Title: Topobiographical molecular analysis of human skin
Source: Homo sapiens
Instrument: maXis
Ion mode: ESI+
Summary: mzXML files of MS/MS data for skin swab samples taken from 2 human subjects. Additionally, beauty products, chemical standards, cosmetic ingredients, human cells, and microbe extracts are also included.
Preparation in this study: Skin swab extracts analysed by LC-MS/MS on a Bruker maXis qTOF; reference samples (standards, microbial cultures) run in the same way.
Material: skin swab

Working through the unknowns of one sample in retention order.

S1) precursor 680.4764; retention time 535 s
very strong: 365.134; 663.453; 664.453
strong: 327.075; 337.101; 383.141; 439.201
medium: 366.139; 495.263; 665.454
Tentative composition C42H67NO4P+. Class: Organic phosphoric acids and derivatives.
Peaks:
383.141 = C22H24O4P+
439.201 = C26H32O4P+
495.263 = C30H40O4P+
663.453 = C42H64O4P+ loss of NH3

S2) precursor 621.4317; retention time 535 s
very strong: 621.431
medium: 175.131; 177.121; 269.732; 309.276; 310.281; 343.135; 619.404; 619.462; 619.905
Ion formula C34H62NaO8+; adduct and structure open. Another ion of the same compound would help confirm this.

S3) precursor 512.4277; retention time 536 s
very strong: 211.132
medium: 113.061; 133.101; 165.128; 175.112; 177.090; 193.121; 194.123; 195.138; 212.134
Tentative composition C30H58NO5+.
Peaks:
113.061 = C6H9O2+
133.101 = C10H13+
165.128 = C11H17O+
175.112 = C12H15O+
177.090 = C11H13O2+
193.121 = C12H17O2+
195.138 = C12H19O2+
211.132 = C12H19O3+

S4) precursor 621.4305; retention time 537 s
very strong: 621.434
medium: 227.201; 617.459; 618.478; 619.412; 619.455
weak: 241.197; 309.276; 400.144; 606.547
Ion formula C34H62NaO8+; adduct and structure open. Another ion of the same compound would help confirm this.

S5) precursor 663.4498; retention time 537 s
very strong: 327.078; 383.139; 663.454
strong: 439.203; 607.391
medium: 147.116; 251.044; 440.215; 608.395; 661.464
Tentative composition C42H64O4P+. Class: Organic phosphoric acids and derivatives.
Chance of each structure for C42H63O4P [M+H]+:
15% Tris(2,4-di-tert-butylphenyl)phosphate, CC(C)(C)c1ccc(OP(=O)(Oc2ccc(C(C)(C)C)cc2C(C)(C)C)Oc2ccc(C(C)(C)C)cc2C(C)(C)C)c(C(C)(C)C)c1
85% other
Peaks:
147.116 = C11H15+
251.044 = C12H12O4P+
383.139 = C22H24O4P+
439.203 = C26H32O4P+
607.391 = C38H56O4P+ loss of C4H8
663.454 = C42H64O4P+ precursor

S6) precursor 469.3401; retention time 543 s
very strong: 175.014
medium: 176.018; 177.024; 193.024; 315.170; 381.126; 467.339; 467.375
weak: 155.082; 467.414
Ion C27H50O4P+, likely [M+H]+ of C27H49O4P; structure open. A better scan would help confirm this.
Chance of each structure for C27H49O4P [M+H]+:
9% CC(C)CCCCCCCCOP(=O)(OCCCCCCCC(C)C)Oc1ccccc1 (in silico)
4% CCCCCCCCCCCOP(=O)(OCCCCCCCCCC)Oc1ccccc1 (in silico)
87% other
Peaks:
155.082 = C5H16O3P+
175.014 = C6H8O4P+
315.170 = C16H28O4P+

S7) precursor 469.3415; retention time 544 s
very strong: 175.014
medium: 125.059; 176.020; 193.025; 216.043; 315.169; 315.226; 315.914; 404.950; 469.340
Ion C27H50O4P+, likely [M+H]+ of C27H49O4P; structure open.
Chance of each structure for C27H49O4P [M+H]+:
13% CC(C)CCCCCCCCOP(=O)(OCCCCCCCC(C)C)Oc1ccccc1 (in silico)
6% CCCCCCCCCCCOP(=O)(OCCCCCCCCCC)Oc1ccccc1 (in silico)
81% other
Peaks:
175.014 = C6H8O4P+
315.169 = C16H28O4P+
469.340 = C27H50O4P+ precursor

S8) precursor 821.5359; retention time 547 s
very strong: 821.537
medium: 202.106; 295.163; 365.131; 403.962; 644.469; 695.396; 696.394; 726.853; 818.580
Ion C44H78NaO12+, likely [M+Na]+ of C44H78O12; structure open. Another ion of the same compound would help confirm this.
Peaks:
295.163 = C18H24NaO2+
695.396 = C35H60NaO12+
821.537 = C44H78NaO12+ precursor

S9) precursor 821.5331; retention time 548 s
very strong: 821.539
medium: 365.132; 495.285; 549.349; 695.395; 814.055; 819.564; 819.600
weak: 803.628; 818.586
Tentative composition C44H78NaO12+. Another ion of the same compound would help confirm this.

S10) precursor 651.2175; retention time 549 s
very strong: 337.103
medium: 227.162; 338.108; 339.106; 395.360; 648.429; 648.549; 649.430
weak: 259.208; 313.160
Tentative composition C36H36NaO10+. A better scan would help confirm this.

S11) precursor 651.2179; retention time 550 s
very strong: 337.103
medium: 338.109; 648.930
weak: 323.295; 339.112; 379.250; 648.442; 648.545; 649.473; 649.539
Tentative composition C36H36NaO10+. A better scan would help confirm this.

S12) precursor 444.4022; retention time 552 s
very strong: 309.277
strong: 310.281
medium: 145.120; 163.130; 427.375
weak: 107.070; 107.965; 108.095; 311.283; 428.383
Ion formula C26H54NO4+; adduct and structure open. Much of the strong signal is not assigned to this ion.

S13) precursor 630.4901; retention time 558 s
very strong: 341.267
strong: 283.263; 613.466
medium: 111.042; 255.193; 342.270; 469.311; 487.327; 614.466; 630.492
Ion C35H68NO8+, likely [M+NH4]+ of C35H64O8; structure open. A better scan would help confirm this.
Peaks:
111.042 = C6H7O2+
255.193 = C15H27O3+
283.263 = C18H35O2+
341.267 = C20H37O4+
487.327 = C26H47O8+
613.466 = C35H65O8+ loss of NH3
614.466 = C34H64NO8+ loss of CH4
630.492 = C35H68NO8+ precursor

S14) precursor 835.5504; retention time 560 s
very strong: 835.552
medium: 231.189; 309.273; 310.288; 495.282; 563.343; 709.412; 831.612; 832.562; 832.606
Ion C45H80NaO12+, likely [M+Na]+ of C45H80O12; structure open. Another ion of the same compound would help confirm this.
Peaks:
309.273 = C18H38NaO2+
495.282 = C23H43O11+
709.412 = C36H62NaO12+
835.552 = C45H80NaO12+ precursor

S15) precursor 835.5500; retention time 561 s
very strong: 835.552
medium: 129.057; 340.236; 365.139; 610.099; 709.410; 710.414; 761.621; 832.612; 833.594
Tentative composition C45H80NaO12+. Another ion of the same compound would help confirm this.

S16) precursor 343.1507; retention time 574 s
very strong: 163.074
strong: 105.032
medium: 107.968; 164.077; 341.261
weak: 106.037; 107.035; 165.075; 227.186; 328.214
Likely Di(propylene glycol) dibenzoate, CC(COCC(C)OC(=O)c1ccccc1)OC(=O)c1ccccc1 or a close isomer (C20H22O5, [M+H]+). Class: Benzene and substituted derivatives.
Chance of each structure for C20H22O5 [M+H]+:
31% Di(propylene glycol) dibenzoate, CC(COCC(C)OC(=O)c1ccccc1)OC(=O)c1ccccc1
11% 2-(2-benzoyloxypropoxy)propyl benzoate, CC(COC(=O)c1ccccc1)OCC(C)OC(=O)c1ccccc1
10% 3-(3-benzoyloxypropoxy)propyl benzoate, O=C(OCCCOCCCOC(=O)c1ccccc1)c1ccccc1
9% 2-(1-benzoyloxypropan-2-yloxy)propyl benzoate, CC(COC(=O)c1ccccc1)OC(C)COC(=O)c1ccccc1
39% other
Peaks:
105.032 = C7H5O+
163.074 = C10H11O2+
